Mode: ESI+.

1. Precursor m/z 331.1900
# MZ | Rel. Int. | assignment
59.0498 | 8 | C3H7O+
81.0703 | 11 | C6H9+
95.0861 | 7 | C7H11+
107.0859 | 9 | C8H11+
109.1013 | 9 | C8H13+
145.0654 | 7 | C10H9O+
157.1013 | 9 | C12H13+
185.0963 | 9 | C13H13O+
203.1065 | 80 | C13H15O2+
215.1422 | 8 | 
267.1741 | 28 | C19H23O+ (CH2O2 + H2O lost)
285.1831 | 51 | 
313.1787 | 21 | 
331.1916 | 100 | C20H27O4+ precursor
Identity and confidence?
Likely 15-Hydroxy-7-oxodehydroabietic acid, CC(C)(O)c1ccc2c(c1)C(=O)CC1C(C)(C(=O)O)CCCC21C (C20H26O4, [M+H]+). Retention time: 9.4 min.
Chance of each structure for C20H26O4 [M+H]+: 0.75 15-Hydroxy-7-oxodehydroabietic acid, CC(C)(O)c1ccc2c(c1)C(=O)CC1C(C)(C(=O)O)CCCC21C | 0.04 CC1(C(=O)O)CCCC2(C)C1CCC1(C)c3cocc3C(=O)CC12 | 0.21 other

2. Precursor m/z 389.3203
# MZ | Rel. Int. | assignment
81.0703 | 18 | C6H9+
91.0546 | 12 | C7H7+
95.0858 | 16 | C7H11+
97.1014 | 14 | C7H13+
105.0702 | 37 | C8H9+
107.0857 | 13 | C8H11+
109.1013 | 12 | C8H13+
133.1012 | 100 | C10H13+
147.1164 | 19 | C11H15+
149.1324 | 11 | C11H17+
161.1322 | 20 | C12H17+
175.1478 | 12 | C13H19+
257.2260 | 30 | C19H29+
389.3208 | 47 | C29H41+ precursor
Identity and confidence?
Ion formula probably C29H41+. Retention time: 9.4 min.

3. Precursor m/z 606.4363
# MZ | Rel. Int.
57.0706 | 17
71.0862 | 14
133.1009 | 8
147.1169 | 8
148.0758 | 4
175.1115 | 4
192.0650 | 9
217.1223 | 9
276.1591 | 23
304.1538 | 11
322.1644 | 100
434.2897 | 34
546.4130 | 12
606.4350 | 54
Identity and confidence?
Candidate ion formulas, none certain: C35H60NO7+ (95% of fragment height). Under C35H60NO7+: main product ions: 434.2897 C25H40NO5+, 322.1644 C17H24NO5+, 304.1538 C17H22NO4+, 276.1591 C16H22NO3+, 217.1223 C14H17O2+, 192.0650 C10H10NO3+, 175.1115 C12H15O+, 147.1169 C11H15+, 133.1009 C10H13+, 71.0862 C5H11+, 57.0706 C4H9+. Retention time: 9.4 min.

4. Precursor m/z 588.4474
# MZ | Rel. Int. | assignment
57.0707 | 7 | C4H9+
93.0704 | 7 | C7H9+
95.0858 | 13 | C7H11+
121.0649 | 21 | C8H9O+
123.0805 | 10 | C8H11O+
139.0753 | 25 | C8H11O2+
149.0594 | 9 | C9H9O2+
167.0701 | 23 | C9H11O3+
185.0804 | 9 | C9H13O4+
195.0656 | 10 | C10H11O4+
213.0755 | 100 | C10H13O5+
269.1381 | 19 | C14H21O5+
287.1482 | 8 | C14H23O6+
399.2738 | 7 | C22H39O6+
Identity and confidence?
Ion C32H62NO8+, likely [M+NH4]+ of C32H58O8; structure open. Retention time: 9.4 min.
Chance of each structure for C32H58O8 [M+NH4]+: 0.27 tris(2-ethylhexyl) 2-acetyloxypropane-1,2,3-tricarboxylate, CCCCC(CC)COC(=O)CC(CC(=O)OCC(CC)CCCC)(OC(C)=O)C(=O)OCC(CC)CCCC | 0.73 other

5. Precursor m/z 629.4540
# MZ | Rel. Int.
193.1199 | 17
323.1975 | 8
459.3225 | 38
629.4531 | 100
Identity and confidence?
Candidate ion formulas, none certain: C40H62NaO4+ (94% of fragment height). Retention time: 9.5 min.

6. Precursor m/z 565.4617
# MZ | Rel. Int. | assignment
81.0705 | 26 | C6H9+
91.0547 | 23 | C7H7+
93.0702 | 30 | C7H9+
105.0701 | 58 | C8H9+
107.0857 | 15 | C8H11+
119.0856 | 58 | C9H11+
131.0855 | 18 | C10H11+
133.1010 | 27 | C10H13+
161.1322 | 65 | C12H17+
163.1113 | 15 | C11H15O+
171.1166 | 16 | C13H15+
189.1275 | 62 | C13H17O+
285.2207 | 100 | C20H29O+
565.4699 | 21 | 
What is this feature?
Ion formula probably C38H61O3+. Retention time: 9.6 min.

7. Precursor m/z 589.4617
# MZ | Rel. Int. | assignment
81.0703 | 53 | C6H9+
95.0857 | 21 | C7H11+
109.1012 | 31 | C8H13+
121.1013 | 14 | C9H13+
131.0856 | 34 | C10H11+
133.1011 | 87 | C10H13+
159.1170 | 17 | C12H15+
173.1324 | 100 | C13H17+
185.1322 | 14 | C14H17+
255.2105 | 53 | C19H27+
283.2051 | 16 | C20H27O+
301.2166 | 21 | C20H29O2+
419.3302 | 15 | C30H43O+
571.4476 | 15 | 
Best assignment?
Ion C40H61O3+, likely [M+H]+ of C40H60O3; structure open. Retention time: 9.6 min.
Chance of each structure for C40H60O3 [M+H]+: 0.15 CC(C)c1ccc2c(c1)CCC1C(C)(C(=O)OCC3(O)CC45CCC6C(C)(C)CCCC6(C)C4CCC3C5)CCCC21C (in silico) | 0.85 other

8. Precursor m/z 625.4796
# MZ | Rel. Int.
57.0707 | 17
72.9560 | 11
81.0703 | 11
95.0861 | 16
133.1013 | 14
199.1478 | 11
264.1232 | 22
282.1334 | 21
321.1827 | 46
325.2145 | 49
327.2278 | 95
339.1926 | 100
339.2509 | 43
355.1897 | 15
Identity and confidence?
Small ions: 133.1013 C10H13+, 95.0861 C7H11+, 81.0703 C6H9+, 57.0707 C4H9+. Retention time: 9.6 min.

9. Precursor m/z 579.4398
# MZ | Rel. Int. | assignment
81.0703 | 15 | C6H9+
93.0703 | 17 | C7H9+
95.0860 | 14 | C7H11+
105.0701 | 14 | C8H9+
109.1015 | 6 | C8H13+
117.0701 | 18 | C9H9+
131.0855 | 13 | C10H11+
145.0645 | 7 | C10H9O+
187.1117 | 100 | C13H15O+
279.2323 | 7 | C18H31O2+
283.2055 | 35 | C20H27O+
285.2205 | 18 | C20H29O+
301.2162 | 33 | C20H29O2+
579.4406 | 98 | C38H59O4+ precursor
What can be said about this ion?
Ion formula probably C38H59O4+. Retention time: 9.7 min.

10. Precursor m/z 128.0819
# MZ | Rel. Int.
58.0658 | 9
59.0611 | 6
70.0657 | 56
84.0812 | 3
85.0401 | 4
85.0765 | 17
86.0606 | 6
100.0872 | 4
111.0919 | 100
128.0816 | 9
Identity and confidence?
Ion formula probably C5H10N3O+. Some main peaks are unassigned, so the spectrum may be mixed. Retention time: 9.8 min.

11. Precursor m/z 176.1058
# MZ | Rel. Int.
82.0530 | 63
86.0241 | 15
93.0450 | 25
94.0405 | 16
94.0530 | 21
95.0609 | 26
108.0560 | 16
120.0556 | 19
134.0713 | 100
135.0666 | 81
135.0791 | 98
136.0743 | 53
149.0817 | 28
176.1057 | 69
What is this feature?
Small ions: 134.0713 C7H8N3+, 120.0556 C6H6N3+. Retention time: 9.8 min.

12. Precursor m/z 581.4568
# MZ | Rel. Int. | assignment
81.0702 | 27 | C6H9+
93.0702 | 41 | C7H9+
95.0858 | 26 | C7H11+
105.0703 | 37 | C8H9+
119.0858 | 29 | C9H11+
121.1015 | 25 | C9H13+
131.0855 | 23 | C10H11+
147.1168 | 28 | C11H15+
149.0961 | 37 | C10H13O+
175.1119 | 59 | C12H15O+
267.2093 | 26 | 
285.2207 | 100 | C20H29O+
303.2325 | 35 | C20H31O2+
581.4564 | 84 | C38H61O4+ precursor
Annotation?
Ion formula probably C38H61O4+. Retention time: 9.9 min.

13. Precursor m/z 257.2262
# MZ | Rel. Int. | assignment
71.0792 | 17 | 
81.0704 | 43 | C6H9+
91.0548 | 12 | C7H7+
95.0858 | 28 | C7H11+
97.1014 | 24 | C7H13+
105.0703 | 24 | C8H9+
107.0857 | 12 | C8H11+
119.0855 | 29 | C9H11+
133.1015 | 25 | C10H13+
147.1167 | 37 | C11H15+
161.1326 | 42 | C12H17+ (C7H12 lost)
175.1478 | 40 | C13H19+ (C6H10 lost)
187.1478 | 32 | C14H19+ (C5H10 lost)
257.2260 | 100 | C19H29+ precursor
Best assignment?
Ion formula probably C19H29+. This spectrum alone may not be enough to confirm it. Retention time: 10.0 min.

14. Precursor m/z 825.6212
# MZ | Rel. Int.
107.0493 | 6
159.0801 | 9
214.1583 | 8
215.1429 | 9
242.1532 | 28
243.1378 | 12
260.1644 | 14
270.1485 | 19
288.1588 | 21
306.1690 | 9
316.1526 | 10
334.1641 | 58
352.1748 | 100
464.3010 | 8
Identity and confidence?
Small ions: 107.0493 C7H7O+. Retention time: 10.1 min.

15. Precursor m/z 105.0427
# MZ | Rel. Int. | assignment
55.0186 | 21 | 
61.9105 | 3 | 
64.0189 | 100 | C4H2N+ (C2H3N lost)
105.0449 | 65 | C6H5N2+ precursor
Annotation?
Ion formula probably C6H5N2+. Retention time: 10.1 min.

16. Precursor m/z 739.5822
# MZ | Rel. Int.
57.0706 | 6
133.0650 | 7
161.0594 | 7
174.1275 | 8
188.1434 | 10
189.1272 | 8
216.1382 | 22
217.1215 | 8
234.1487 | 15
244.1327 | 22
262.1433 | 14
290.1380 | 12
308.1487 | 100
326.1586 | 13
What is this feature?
Small ions: 174.1275 C12H16N+, 57.0706 C4H9+. Retention time: 10.2 min.

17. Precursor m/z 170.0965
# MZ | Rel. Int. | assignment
56.0502 | 2 | C3H6N+
59.0611 | 4 | 
83.0608 | 5 | 
84.0447 | 1 | 
92.0498 | 16 | C6H6N+ (C6H6 lost)
93.0576 | 23 | C6H7N+•
97.0761 | 2 | 
98.0716 | 7 | 
99.0919 | 2 | 
124.0869 | 12 | 
125.0709 | 2 | 
133.0759 | 1 | 
153.0693 | 2 | C12H9+ (NH3 lost)
170.0962 | 100 | C12H12N+ precursor
Identity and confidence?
Composition C12H12N+; not identified further. A better scan would help confirm this. Retention time: 10.2 min.

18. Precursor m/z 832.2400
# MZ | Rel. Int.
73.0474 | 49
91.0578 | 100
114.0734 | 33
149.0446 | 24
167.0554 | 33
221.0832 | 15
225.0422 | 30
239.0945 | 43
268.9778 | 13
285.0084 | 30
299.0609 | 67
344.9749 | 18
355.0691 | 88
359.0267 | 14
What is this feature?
Reads as siloxane background ion. Retention time: 10.4 min.

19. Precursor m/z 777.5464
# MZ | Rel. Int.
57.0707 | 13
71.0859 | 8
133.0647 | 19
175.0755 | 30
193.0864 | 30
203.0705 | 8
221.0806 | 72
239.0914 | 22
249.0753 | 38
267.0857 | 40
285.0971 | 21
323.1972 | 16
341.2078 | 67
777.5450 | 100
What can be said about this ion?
Small ions: 71.0859 C5H11+, 57.0707 C4H9+. Retention time: 10.5 min.

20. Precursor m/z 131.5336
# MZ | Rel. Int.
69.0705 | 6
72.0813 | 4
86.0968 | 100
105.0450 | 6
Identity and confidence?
Not annotated. Retention time: 10.6 min.

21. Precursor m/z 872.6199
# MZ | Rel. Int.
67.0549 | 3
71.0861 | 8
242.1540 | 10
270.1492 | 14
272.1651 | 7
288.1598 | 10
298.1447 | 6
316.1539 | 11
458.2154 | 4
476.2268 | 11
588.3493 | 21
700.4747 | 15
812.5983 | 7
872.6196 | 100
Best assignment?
Neutral losses: C2H4O2 to 812.5983. Small ions: 71.0861 C5H11+, 67.0549 C5H7+. Retention time: 10.6 min.

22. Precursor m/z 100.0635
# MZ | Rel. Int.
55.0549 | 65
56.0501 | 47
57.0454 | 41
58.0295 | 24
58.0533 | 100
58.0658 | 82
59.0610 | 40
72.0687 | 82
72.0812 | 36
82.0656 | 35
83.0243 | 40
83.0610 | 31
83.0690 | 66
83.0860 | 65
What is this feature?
Neutral losses: CO to 72.0687, C2H2O to 58.0533. Small ions: 83.0610 C4H7N2+, 59.0610 C2H7N2+, 58.0658 C3H8N+, 58.0295 C2H4NO+, 57.0454 C2H5N2+, 56.0501 C3H6N+, 55.0549 C4H7+. Retention time: 10.6 min.

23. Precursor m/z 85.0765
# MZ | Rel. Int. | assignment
56.0502 | 3 | C3H6N+ (CH3N lost)
57.0454 | 3 | C2H5N2+ (C2H4 lost)
58.0658 | 20 | C3H8N+ (HCN lost)
68.0501 | 29 | C4H6N+ (NH3 lost)
85.0765 | 100 | C4H9N2+ precursor
What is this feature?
Ion C4H9N2+, likely [M+H]+ of C4H8N2; structure open. Retention time: 10.6 min.
Chance of each structure for C4H8N2 [M+H]+: 0.11 4-aminobutanenitrile, N#CCCCN | 0.04 2-methylpropane-1,3-diimine, CC(C=N)C=N | 0.85 other

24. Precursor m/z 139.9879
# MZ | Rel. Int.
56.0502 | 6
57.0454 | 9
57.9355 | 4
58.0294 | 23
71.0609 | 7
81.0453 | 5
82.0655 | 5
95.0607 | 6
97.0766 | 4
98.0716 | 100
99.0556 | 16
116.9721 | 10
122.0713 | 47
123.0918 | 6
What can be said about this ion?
No confident match or formula. Retention time: 10.6 min.

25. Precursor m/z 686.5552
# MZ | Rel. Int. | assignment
57.0706 | 16 | C4H9+
121.0650 | 19 | C8H9O+
123.0806 | 27 | C8H11O+
141.0547 | 14 | C7H9O3+
151.0752 | 33 | C9H11O2+
167.0702 | 38 | C9H11O3+
169.0493 | 34 | C8H9O4+
169.0859 | 14 | C9H13O3+
195.0651 | 58 | C10H11O4+
197.0804 | 20 | C10H13O4+
223.0597 | 20 | C11H11O5+
241.0704 | 100 | C11H13O6+
297.1328 | 25 | C15H21O6+
315.1443 | 18 | C15H23O7+
Best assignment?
Ion formula probably C39H76NO8+. Retention time: 10.7 min.

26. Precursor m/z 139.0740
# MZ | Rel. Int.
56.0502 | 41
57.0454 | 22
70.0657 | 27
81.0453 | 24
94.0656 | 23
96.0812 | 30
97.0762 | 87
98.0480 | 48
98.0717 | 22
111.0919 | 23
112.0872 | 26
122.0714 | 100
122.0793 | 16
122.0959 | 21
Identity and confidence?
Small ions: 122.0714 C6H8N3+, 97.0762 C5H9N2+, 94.0656 C6H8N+, 81.0453 C4H5N2+, 70.0657 C4H8N+. Retention time: 10.9 min.

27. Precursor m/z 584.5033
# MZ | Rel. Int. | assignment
56.0438 | 5 | 
91.0545 | 6 | C7H7+
99.0887 | 6 | 
105.0706 | 7 | C8H9+
119.0855 | 9 | C9H11+
147.1167 | 7 | C11H15+
149.0959 | 12 | C10H13O+
175.1114 | 42 | C12H15O+
285.2206 | 100 | C20H29O+
492.0440 | 8 | 
567.4830 | 13 | 
Best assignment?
Ion formula probably C38H66NO3+. Retention time: 11.3 min.

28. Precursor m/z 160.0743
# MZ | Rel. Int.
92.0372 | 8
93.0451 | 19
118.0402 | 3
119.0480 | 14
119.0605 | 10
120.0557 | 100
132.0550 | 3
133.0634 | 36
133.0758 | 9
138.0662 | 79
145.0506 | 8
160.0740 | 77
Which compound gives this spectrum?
Neutral losses: HCN to 133.0634. Small ions: 120.0557 C6H6N3+, 119.0605 C7H7N2+, 93.0451 C5H5N2+. Retention time: 11.5 min.

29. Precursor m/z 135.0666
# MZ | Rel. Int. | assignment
67.0296 | 14 | C3H3N2+ (C3H4N2 lost)
80.0498 | 2 | C5H6N+ (CHN3 lost)
81.0453 | 3 | C4H5N2+ (C2H2N2 lost)
93.0451 | 32 | C5H5N2+ (CH2N2 lost)
94.0404 | 3 | C4H4N3+ (C2H3N lost)
94.0528 | 12 | C5H6N2+•
94.0654 | 3 | 
95.0606 | 13 | C5H7N2+ (CN2 lost)
107.0609 | 6 | 
108.0560 | 10 | C5H6N3+ (HCN lost)
108.0686 | 13 | 
108.0805 | 3 | 
120.0557 | 6 | 
135.0664 | 100 | C6H7N4+ precursor
Best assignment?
Ion C6H7N4+, likely [M+H]+ of C6H6N4; structure open. Retention time: 11.6 min.

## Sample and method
Instrument: Q Exactive Plus
Study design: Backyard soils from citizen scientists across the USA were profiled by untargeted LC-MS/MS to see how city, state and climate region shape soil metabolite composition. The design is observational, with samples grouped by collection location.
Sample metadata: setting: city: Norman; material: backyard soil; method: C18 reverse phase, positive mode, Q Exactive Plus; extract: methanol/dichloromethane/ethyl acetate/acetonitrile 1:1:1:1; state: OK
Data set: Universtiy of Oklahoma USA soils 2019
MassIVE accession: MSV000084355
